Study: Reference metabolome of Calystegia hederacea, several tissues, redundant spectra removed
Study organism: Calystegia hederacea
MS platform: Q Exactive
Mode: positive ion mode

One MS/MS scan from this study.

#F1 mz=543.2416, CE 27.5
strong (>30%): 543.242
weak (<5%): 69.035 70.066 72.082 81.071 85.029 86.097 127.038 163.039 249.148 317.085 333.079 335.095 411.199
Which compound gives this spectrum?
Low-mass fragments fit 86.097 C5H12N+, 81.071 C6H9+. Commonly read as 86.097 (leucine or isoleucine immonium), though other structures fit.
